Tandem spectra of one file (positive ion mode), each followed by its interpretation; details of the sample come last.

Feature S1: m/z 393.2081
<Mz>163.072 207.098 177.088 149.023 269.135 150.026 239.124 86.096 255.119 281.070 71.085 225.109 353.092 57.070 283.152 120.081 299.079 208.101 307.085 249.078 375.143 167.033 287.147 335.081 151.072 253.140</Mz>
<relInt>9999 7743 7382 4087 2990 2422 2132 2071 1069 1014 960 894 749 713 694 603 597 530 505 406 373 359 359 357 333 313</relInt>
<annotation>"C6H7N6+" "C8H11N6O+" "C7H9N6+" "C8H5O3+" "" "" "" "C5H12N+" "" "" "C5H11+" "" "" "C4H9+" "" "C8H10N+" "" "" "" "" "" "" "" "" "" ""</annotation>
Call: [M+H]+ of C14H28N6O7; a weak lead is COCOCN(CO)c1nc(N(CO)COC)nc(N(COC)COC)n1 or something close to it. RT 3.6 min.
Structure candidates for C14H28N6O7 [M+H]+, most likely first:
- 0.32 COCOCN(CO)c1nc(N(CO)COC)nc(N(COC)COC)n1
- 0.68 other

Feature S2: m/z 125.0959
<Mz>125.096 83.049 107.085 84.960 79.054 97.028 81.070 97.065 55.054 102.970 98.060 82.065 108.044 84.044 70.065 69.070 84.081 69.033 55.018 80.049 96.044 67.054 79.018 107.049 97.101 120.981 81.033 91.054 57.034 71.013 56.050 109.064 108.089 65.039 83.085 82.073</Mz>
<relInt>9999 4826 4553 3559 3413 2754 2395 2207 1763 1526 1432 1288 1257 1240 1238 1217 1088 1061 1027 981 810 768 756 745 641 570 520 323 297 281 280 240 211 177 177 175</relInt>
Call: Losses from the precursor: H2O to 107.085, C2H4 to 97.065, C3H6 to 83.049, C2H6O to 79.054. By mass alone: 107.085 C8H11+, 97.101 C7H13+, 97.065 C6H9O+, 84.081 C5H10N+, 83.049 C5H7O+, 82.065 C5H8N+, 81.070 C6H9+, 81.033 C5H5O+, 80.049 C5H6N+, 79.054 C6H7+, 70.065 C4H8N+, 69.070 C5H9+, 69.033 C4H5O+, 67.054 C5H7+, 57.034 C3H5O+, 56.050 C3H6N+, 55.054 C4H7+, 55.018 C3H3O+. Often a marker: 84.081 (lysine or pipecolate immonium), 70.065 (proline immonium); isomers are possible. RT 3.5 min.

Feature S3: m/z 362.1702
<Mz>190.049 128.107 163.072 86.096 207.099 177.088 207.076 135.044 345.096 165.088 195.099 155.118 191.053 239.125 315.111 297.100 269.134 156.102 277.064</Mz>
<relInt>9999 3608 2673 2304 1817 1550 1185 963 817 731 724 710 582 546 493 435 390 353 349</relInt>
<annotation>"C10H8NO3+" "C7H14NO+" "" "C5H12N+" "" "" "C10H11N2O3+" "C8H7O2+" "" "" "" "C8H15N2O+" "" "" "" "" "" "" ""</annotation>
Call: Ion formula probably C18H24N3O5+. RT 3.5 min.

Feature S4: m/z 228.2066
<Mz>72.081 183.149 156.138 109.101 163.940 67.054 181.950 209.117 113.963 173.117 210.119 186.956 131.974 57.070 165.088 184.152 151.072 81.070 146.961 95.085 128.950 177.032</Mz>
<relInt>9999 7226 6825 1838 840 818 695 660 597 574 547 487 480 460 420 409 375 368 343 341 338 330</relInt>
<annotation>"C4H10N+" "C10H19N2O+ loss of C2H7N" "C9H18NO+ loss of C3H8N2" "C8H13+" "" "C5H7+" "" "" "" "" "" "" "" "C4H9+" "" "" "" "" "" "" "" ""</annotation>
Call: Composition C12H26N3O+; not identified further. This scan alone may not settle the call. RT 3.5 min.

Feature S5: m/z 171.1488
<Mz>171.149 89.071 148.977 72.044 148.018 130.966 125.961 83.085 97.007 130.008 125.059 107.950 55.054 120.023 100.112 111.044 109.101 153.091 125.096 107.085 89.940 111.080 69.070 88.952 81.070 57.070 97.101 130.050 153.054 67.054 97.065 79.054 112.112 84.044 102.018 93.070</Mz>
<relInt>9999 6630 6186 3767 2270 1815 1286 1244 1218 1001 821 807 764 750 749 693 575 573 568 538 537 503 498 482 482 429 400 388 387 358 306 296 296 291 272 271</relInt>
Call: Ion C9H19N2O+, likely [M+H]+ of C9H18N2O; structure open. RT 3.5 min.

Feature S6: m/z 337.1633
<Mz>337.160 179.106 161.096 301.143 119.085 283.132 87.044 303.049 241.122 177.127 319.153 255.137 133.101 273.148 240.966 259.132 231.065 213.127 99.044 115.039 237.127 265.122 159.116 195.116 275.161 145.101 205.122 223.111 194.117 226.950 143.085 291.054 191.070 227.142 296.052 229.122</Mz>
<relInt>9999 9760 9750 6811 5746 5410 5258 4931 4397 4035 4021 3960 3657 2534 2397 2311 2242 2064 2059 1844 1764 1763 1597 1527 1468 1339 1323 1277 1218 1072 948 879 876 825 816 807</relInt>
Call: Candidate ion formulas, none certain: C18H25O6+ (score 0.90, explains 87%). If right, neutral C18H24O6, [M+H]+. Under C18H25O6+: main product ions: 319.153 C18H23O5+, 301.143 C18H21O4+, 283.132 C18H19O3+, 273.148 C17H21O3+, 265.122 C18H17O2+, 259.132 C16H19O3+, 255.137 C17H19O2+, 241.122 C16H17O2+, 237.127 C17H17O+, 229.122 C15H17O2+, 227.142 C16H19O+, 223.111 C16H15O+, 213.127 C15H17O+, 205.122 C13H17O2+, 195.116 C15H15+, 191.070 C11H11O3+, 179.106 C11H15O2+, 177.127 C12H17O+, 161.096 C11H13O+, 159.116 C12H15+, 145.101 C11H13+, 143.085 C11H11+, 133.101 C10H13+, 119.085 C9H11+, 115.039 C5H7O3+, 99.044 C5H7O2+, 87.044 C4H7O2+. Losses from the precursor: H2O to 319.153, 2 H2O to 301.143, 3 H2O to 283.132, CH2O2 + H2O to 273.148. RT 3.6 min.

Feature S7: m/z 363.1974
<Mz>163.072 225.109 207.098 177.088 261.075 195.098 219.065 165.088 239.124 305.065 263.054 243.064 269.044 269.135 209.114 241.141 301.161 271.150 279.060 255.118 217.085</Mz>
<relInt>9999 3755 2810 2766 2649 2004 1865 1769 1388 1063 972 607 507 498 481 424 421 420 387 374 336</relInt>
<annotation>"C6H7N6+" "" "" "C7H9N6+" "" "C7H11N6O+" "" "C6H9N6+" "" "" "" "" "" "C10H17N6O3+ loss of C3H10O3" "" "C9H17N6O2+" "C11H21N6O4+ loss of C2H6O2" "C10H19N6O3+ loss of C3H8O3" "" "" ""</annotation>
Call: Ion C13H27N6O6+, likely [M+H]+ of C13H26N6O6; structure open. RT 3.6 min.
Structure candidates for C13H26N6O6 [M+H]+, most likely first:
- 0.25 COCN(CO)c1nc(N(CO)COC)nc(N(COC)COC)n1
- 0.16 COCN(COC)c1nc(N(CO)CO)nc(N(COC)COC)n1
- 0.59 other

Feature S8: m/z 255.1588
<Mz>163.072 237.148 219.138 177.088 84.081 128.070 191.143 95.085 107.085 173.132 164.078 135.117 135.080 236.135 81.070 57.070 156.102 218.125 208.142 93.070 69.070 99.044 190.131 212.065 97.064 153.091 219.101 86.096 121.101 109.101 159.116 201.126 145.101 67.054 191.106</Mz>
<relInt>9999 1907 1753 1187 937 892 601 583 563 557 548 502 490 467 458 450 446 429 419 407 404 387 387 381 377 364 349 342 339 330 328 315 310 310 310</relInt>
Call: Composition C14H23O4+; not identified further. This scan alone may not settle the call. Much of the strong signal is not assigned to this ion. RT 3.5 min.

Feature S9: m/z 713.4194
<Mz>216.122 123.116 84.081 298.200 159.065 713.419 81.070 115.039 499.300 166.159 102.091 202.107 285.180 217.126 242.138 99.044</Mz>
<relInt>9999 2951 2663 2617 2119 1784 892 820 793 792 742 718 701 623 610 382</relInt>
<annotation>"C10H18NO4+" "C9H15+" "C5H10N+" "C16H28NO4+" "C7H11O4+" "C36H61N2O12+ precursor" "C6H9+" "C5H7O3+" "C25H43N2O8+" "C11H20N+" "C5H12NO+" "C9H16NO4+" "C14H25N2O4+" "" "C12H20NO4+" ""</annotation>
Call: Ion formula probably C36H61N2O12+. RT 3.5 min.

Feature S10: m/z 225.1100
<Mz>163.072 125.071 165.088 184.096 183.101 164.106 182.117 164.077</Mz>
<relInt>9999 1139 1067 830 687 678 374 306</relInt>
<annotation>"C8H12NaO2+ loss of C2H6O2" "" "C8H14NaO2+ loss of C2H4O2" "" "C10H15O3+ loss of H3NaO" "" "" ""</annotation>
Call: Ion formula probably C10H18NaO4+. Another ion of the same compound would help confirm this. RT 3.5 min.

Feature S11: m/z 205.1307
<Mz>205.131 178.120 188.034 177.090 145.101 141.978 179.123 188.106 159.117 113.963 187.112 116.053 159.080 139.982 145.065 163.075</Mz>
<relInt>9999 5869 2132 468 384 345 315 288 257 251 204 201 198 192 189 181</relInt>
<annotation>"C10H18N2NaO+ precursor" "C9H17NNaO+ loss of HCN" "" "" "" "" "" "" "" "" "" "" "" "" "" ""</annotation>
Call: Ion formula probably C10H18N2NaO+. This scan alone may not settle the call. RT 3.6 min.

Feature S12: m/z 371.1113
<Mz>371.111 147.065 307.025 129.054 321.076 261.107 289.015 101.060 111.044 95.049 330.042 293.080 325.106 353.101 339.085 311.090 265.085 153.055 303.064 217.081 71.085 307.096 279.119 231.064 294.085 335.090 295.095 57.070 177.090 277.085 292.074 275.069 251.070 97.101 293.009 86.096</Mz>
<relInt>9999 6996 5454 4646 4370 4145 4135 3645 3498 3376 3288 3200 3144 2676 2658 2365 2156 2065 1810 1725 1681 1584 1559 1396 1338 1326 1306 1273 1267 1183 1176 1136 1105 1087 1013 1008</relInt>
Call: Losses from the precursor: H2O to 353.101, CH4O to 339.085, CH2O2 to 325.106, C2H4O2 to 311.090. By mass alone: 153.055 C8H9O3+, 147.065 C6H11O4+, 129.054 C6H9O3+, 111.044 C6H7O2+, 101.060 C5H9O2+, 97.101 C7H13+, 95.049 C6H7O+, 86.096 C5H12N+, 71.085 C5H11+, 57.070 C4H9+. RT 3.5 min.

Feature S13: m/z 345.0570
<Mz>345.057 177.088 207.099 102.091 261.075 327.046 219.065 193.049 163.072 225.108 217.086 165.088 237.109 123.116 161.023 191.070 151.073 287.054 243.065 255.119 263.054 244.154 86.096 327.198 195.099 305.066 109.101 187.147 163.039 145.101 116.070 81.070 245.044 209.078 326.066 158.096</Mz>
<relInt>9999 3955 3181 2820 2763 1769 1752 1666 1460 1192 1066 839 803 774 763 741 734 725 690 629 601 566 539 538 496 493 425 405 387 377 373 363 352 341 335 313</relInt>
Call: Losses from the precursor: H2O to 327.046. By mass alone: 123.116 C9H15+, 116.070 C5H10NO2+, 109.101 C8H13+, 102.091 C5H12NO+, 86.096 C5H12N+, 81.070 C6H9+. RT 3.6 min.

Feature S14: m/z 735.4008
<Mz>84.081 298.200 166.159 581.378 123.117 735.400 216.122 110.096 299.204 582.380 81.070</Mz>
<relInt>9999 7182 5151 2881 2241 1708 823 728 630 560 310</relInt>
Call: By mass alone: 166.159 C11H20N+, 123.117 C9H15+, 110.096 C7H12N+, 84.081 C5H10N+. Often a marker: 84.081 (lysine or pipecolate immonium); isomers are possible. RT 3.5 min.

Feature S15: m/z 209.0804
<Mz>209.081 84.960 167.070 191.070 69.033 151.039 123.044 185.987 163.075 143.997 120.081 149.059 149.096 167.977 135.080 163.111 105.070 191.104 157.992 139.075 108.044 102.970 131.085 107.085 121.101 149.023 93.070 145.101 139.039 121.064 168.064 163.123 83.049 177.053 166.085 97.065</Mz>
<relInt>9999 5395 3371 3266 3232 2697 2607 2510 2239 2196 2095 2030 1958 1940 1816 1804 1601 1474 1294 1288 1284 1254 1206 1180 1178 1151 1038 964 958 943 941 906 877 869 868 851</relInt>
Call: Losses from the precursor: H2O to 191.070, C2H2O to 167.070, CH2O2 to 163.075, C2H4O2 to 149.059. By mass alone: 149.096 C10H13O+, 139.075 C8H11O2+, 139.039 C7H7O3+, 135.080 C9H11O+, 131.085 C10H11+, 123.044 C7H7O2+, 121.101 C9H13+, 121.064 C8H9O+, 107.085 C8H11+, 105.070 C8H9+, 97.065 C6H9O+, 93.070 C7H9+, 83.049 C5H7O+, 69.033 C4H5O+. RT 3.6 min.

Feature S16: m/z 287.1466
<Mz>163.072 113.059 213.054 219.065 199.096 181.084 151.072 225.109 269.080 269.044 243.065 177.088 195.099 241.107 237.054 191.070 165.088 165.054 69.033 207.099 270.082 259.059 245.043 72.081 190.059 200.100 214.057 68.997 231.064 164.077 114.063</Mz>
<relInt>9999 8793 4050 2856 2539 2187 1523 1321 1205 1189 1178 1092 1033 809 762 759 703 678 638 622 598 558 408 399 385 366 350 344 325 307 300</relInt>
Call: By mass alone: 113.059 C6H9O2+, 69.033 C4H5O+. RT 3.6 min.

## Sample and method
Species: Alternaria
Acquired on: Q Exactive
Study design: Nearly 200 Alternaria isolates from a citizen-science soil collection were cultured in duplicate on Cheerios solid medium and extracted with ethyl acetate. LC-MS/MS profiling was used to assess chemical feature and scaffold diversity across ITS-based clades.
Extract: ethyl acetate
Method: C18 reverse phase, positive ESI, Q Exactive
Material: fungal culture extract
Time: 3 weeks
Study: Chemical and Genetic Fungal Diversity
Repository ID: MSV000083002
